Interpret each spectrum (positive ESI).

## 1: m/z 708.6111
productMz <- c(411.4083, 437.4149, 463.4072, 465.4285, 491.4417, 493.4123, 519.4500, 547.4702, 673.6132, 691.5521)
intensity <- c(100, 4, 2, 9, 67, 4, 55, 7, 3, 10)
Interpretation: Composition C43H82NO6+; not identified further. Likely class: Glycerolipids. This scan alone may not settle the call. Observed at 24.4 min.
Annotated peaks: 465.4285 C30H57O3+; 547.4702 C35H63O4+ loss of C8H19NO2

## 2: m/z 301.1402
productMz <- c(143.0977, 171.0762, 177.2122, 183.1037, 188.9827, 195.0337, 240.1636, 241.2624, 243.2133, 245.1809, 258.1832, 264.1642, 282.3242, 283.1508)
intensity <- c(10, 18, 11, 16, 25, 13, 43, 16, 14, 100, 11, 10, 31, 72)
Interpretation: Best ion formula, uncertain: C16H22NaO4+. This scan alone may not settle the call. Observed at 24.5 min.

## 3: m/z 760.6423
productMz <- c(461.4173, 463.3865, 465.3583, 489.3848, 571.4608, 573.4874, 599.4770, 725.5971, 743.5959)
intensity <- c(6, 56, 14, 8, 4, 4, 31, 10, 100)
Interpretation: Composition C47H86NO6+; not identified further. This scan alone may not settle the call. Much of the strong signal is not assigned to this ion. Observed at 24.7 min.

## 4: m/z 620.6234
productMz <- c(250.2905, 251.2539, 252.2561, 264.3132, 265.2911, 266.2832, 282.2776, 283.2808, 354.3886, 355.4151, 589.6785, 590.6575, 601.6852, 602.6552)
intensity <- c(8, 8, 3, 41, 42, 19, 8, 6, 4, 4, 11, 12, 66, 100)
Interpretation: Best ion formula, uncertain: C41H80NO2+. What was isolated is the M+2 isotope of that ion. Observed at 24.8 min.

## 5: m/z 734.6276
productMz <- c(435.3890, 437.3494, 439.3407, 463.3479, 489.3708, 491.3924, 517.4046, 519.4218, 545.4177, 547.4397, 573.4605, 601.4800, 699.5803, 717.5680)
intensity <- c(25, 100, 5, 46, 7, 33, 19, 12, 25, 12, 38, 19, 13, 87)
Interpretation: Composition C45H84NO6+; not identified further. This scan alone may not settle the call. Much of the strong signal is not assigned to this ion. Observed at 24.6 min.

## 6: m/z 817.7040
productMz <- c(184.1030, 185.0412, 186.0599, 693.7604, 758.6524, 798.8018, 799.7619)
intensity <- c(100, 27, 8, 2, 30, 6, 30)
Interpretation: Best ion formula, uncertain: C47H96N2O6P+. What was isolated is the M+2 isotope of that ion. Observed at 24.2 min.

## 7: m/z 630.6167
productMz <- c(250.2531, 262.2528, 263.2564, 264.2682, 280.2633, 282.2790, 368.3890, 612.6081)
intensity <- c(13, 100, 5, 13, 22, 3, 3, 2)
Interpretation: Tentatively the lipid Cer 42:2;O2 (C42H81NO3, [M+H-H2O]+). Observed at 24.4 min.
Annotated peaks: 250.2531 C17H32N+; 262.2528 C18H32N+; 264.2682 C18H34N+; 280.2633 C18H34NO+

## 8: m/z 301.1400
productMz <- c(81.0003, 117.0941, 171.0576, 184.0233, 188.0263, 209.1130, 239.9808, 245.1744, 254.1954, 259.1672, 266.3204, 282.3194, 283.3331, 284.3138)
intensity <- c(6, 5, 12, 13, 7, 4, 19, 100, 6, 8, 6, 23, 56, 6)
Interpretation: Best ion formula, uncertain: C16H22NaO4+. This scan alone may not settle the call. Observed at 24.1 min.

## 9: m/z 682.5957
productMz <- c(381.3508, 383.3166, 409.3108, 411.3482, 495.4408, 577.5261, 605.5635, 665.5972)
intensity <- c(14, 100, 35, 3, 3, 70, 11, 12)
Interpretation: Best ion formula, uncertain: C41H80NO6+. Observed at 24.6 min.

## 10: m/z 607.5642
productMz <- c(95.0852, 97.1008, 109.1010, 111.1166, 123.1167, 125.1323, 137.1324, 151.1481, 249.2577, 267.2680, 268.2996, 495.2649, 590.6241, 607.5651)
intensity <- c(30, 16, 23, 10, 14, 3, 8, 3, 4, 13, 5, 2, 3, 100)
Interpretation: Composition C39H75O4+; not identified further. Likely class: Glycerolipids. Observed at 24.9 min.
Annotated peaks: 95.0852 C7H11+; 97.1008 C7H13+; 109.1010 C8H13+; 111.1166 C8H15+; 123.1167 C9H15+; 125.1323 C9H17+; 137.1324 C10H17+; 151.1481 C11H19+; 249.2577 C18H33+; 267.2680 C18H35O+; 607.5651 C39H75O4+ (precursor)

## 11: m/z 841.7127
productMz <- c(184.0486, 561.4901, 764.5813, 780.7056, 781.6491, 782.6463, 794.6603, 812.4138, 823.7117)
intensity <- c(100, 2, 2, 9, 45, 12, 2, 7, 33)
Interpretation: Probably SM 44:2;O2, C49H97N2O6P, as [M+H]+. This scan alone may not settle the call. Observed at 24.2 min.
Annotated peaks: 781.6491 C47H90O6P+ loss of C2H8N2

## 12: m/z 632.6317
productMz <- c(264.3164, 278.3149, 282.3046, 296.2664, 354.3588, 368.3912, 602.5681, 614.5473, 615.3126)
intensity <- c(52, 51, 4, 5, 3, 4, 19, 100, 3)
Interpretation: Composition C42H82NO2+; not identified further. This scan alone may not settle the call. Much of the strong signal is not assigned to this ion. Observed at 24.9 min.

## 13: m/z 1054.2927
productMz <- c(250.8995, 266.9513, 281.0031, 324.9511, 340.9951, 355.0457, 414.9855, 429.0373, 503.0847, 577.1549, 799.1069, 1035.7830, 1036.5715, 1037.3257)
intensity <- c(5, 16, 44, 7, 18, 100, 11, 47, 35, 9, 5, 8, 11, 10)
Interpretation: Reads as siloxane background ion. This scan alone may not settle the call. Observed at 25.0 min.

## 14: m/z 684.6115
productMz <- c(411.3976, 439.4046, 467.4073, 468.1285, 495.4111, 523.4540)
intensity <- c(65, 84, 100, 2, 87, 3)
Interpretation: Composition C41H82NO6+; not identified further. This scan alone may not settle the call. Observed at 25.0 min.

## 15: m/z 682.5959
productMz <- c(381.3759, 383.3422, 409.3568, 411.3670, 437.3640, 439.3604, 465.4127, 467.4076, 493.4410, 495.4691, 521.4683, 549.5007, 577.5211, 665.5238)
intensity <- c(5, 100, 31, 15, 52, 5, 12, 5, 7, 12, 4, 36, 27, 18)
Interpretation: Best ion formula, uncertain: C41H80NO6+. Observed at 24.5 min.

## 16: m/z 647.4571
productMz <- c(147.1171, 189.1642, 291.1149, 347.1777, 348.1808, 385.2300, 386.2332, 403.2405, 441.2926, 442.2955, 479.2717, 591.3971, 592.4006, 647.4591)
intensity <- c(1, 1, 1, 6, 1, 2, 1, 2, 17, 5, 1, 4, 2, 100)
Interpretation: [M+H]+ of C42H63O3P; best candidate, uncertain: Irgafos 168, CC(C)(C)c1ccc(OP(Oc2ccc(C(C)(C)C)cc2C(C)(C)C)Oc2ccc(C(C)(C)C)cc2C(C)(C)C)c(C(C)(C)C)c1. Likely class: Benzene and substituted derivatives. Observed at 24.4 min.
Chance of each structure for C42H63O3P [M+H]+: 0.60 Irgafos 168, CC(C)(C)c1ccc(OP(Oc2ccc(C(C)(C)C)cc2C(C)(C)C)Oc2ccc(C(C)(C)C)cc2C(C)(C)C)c(C(C)(C)C)c1; 0.07 tris(3,5-ditert-butylphenyl) phosphite, CC(C)(C)c1cc(OP(Oc2cc(C(C)(C)C)cc(C(C)(C)C)c2)Oc2cc(C(C)(C)C)cc(C(C)(C)C)c2)cc(C(C)(C)C)c1; 0.33 something else
Annotated peaks: 147.1171 C11H15+; 189.1642 C14H21+; 291.1149 C16H20O3P+; 403.2405 C24H36O3P+; 591.3971 C38H56O3P+ loss of C4H8; 647.4591 C42H64O3P+ (precursor)

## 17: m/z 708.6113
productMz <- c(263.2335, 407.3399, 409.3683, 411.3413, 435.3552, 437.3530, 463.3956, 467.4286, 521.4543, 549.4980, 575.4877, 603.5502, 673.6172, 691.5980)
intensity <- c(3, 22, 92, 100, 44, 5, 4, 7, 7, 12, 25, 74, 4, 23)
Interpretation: Best ion formula, uncertain: C43H82NO6+. This scan alone may not settle the call. Observed at 24.7 min.

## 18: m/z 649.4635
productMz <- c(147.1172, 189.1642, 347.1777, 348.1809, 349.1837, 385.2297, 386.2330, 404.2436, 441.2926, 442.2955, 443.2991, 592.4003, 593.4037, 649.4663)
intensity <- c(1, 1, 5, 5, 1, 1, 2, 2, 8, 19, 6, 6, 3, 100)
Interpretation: Best ion formula, uncertain: C42H64O3P+. What was isolated is the M+2 isotope of that ion. Observed at 24.5 min.

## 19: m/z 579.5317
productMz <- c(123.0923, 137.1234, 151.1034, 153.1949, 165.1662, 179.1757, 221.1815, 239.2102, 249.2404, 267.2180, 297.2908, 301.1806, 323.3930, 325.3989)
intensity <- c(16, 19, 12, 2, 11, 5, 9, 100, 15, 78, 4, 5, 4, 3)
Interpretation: Composition C37H71O4+; not identified further. This scan alone may not settle the call. Much of the strong signal is not assigned to this ion. Observed at 24.1 min.

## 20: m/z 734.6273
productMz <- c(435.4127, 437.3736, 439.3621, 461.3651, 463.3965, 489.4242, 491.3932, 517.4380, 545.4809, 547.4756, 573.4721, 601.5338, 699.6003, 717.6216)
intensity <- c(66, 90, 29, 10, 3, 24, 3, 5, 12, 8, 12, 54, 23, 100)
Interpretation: Composition C45H84NO6+; not identified further. This scan alone may not settle the call. Observed at 24.7 min.

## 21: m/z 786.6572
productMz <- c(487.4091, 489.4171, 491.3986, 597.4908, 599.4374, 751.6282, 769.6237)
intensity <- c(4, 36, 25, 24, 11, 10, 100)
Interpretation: Best ion formula, uncertain: C49H88NO6+. Observed at 24.8 min.

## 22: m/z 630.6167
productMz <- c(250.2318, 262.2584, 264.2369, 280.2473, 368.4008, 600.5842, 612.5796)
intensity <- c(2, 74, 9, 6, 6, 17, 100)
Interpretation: Composition C42H80NO2+; not identified further. This scan alone may not settle the call. Observed at 24.4 min.

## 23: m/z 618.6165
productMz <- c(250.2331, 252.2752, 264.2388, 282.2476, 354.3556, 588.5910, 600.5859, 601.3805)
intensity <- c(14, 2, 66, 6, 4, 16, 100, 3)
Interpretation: Composition C41H80NO2+; not identified further. This scan alone may not settle the call. Observed at 24.9 min.

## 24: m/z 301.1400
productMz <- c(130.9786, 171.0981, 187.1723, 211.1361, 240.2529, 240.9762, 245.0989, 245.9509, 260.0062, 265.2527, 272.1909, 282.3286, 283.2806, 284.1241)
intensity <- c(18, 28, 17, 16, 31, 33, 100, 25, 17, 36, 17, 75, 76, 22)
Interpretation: Best ion formula, uncertain: C16H22NaO4+. This scan alone may not settle the call. Observed at 24.6 min.

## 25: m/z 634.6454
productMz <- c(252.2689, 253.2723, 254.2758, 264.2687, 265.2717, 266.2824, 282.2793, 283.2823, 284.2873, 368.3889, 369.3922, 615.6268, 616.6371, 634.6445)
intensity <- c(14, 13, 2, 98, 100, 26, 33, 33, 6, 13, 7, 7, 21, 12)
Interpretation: Best ion formula, uncertain: C42H84NO2+. Observed at 25.1 min.
Chance of each structure for C42H83NO2 [M+H]+: 0.12 N-[(E,2S,3R)-3-hydroxyoctadec-4-en-2-yl]tetracosanamide, CCCCCCCCCCCCCC=CC(O)C(C)NC(=O)CCCCCCCCCCCCCCCCCCCCCCC; 0.05 CCCCCCCCCCCCCC=CC(O)CCNC(=O)CCCCCCCCCCCCCCCCCCCCCCC (in silico); 0.03 CCCCCCCCCCCCCC=CCC(CO)NC(=O)CCCCCCCCCCCCCCCCCCCCCCC (in silico); 0.80 something else
Annotated peaks: 252.2689 C17H34N+; 264.2687 C18H34N+; 282.2793 C18H36NO+; 368.3889 C24H50NO+; 616.6371 C42H82NO+ loss of H2O; 634.6445 C42H84NO2+ (precursor)

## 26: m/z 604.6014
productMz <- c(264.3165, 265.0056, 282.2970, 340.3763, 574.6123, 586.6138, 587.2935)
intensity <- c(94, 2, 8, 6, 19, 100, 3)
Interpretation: Composition C40H78NO2+; not identified further. This scan alone may not settle the call. Much of the strong signal is not assigned to this ion. Observed at 24.3 min.

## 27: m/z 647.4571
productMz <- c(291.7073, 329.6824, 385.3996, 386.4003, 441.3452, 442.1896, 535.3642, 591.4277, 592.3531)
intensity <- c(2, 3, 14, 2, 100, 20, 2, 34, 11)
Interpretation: Composition C42H64O3P+; not identified further. This scan alone may not settle the call. Observed at 24.4 min.

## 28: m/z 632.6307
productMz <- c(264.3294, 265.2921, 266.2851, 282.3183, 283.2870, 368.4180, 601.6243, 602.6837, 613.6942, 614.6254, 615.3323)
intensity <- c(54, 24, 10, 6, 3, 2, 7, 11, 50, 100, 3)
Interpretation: Composition C42H82NO2+; not identified further. This scan alone may not settle the call. Much of the strong signal is not assigned to this ion. Observed at 24.3 min.

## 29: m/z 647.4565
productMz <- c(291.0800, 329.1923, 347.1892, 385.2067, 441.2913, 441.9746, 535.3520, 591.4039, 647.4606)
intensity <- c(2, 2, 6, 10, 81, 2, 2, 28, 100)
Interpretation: [M+H]+ of C42H63O3P; best candidate, uncertain: Irgafos 168, CC(C)(C)c1ccc(OP(Oc2ccc(C(C)(C)C)cc2C(C)(C)C)Oc2ccc(C(C)(C)C)cc2C(C)(C)C)c(C(C)(C)C)c1. Likely class: Benzene and substituted derivatives. This scan alone may not settle the call. Observed at 24.6 min.
Chance of each structure for C42H63O3P [M+H]+: 0.65 Irgafos 168, CC(C)(C)c1ccc(OP(Oc2ccc(C(C)(C)C)cc2C(C)(C)C)Oc2ccc(C(C)(C)C)cc2C(C)(C)C)c(C(C)(C)C)c1; 0.03 tris(2,4-dibutylphenyl) phosphite, CCCCc1ccc(OP(Oc2ccc(CCCC)cc2CCCC)Oc2ccc(CCCC)cc2CCCC)c(CCCC)c1; 0.32 something else

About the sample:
Source: Homo sapiens
Study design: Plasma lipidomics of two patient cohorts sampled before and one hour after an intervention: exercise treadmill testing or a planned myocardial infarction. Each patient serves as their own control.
Material: plasma
Method: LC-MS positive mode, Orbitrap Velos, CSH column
Extract: modified Folch chloroform/methanol
Title: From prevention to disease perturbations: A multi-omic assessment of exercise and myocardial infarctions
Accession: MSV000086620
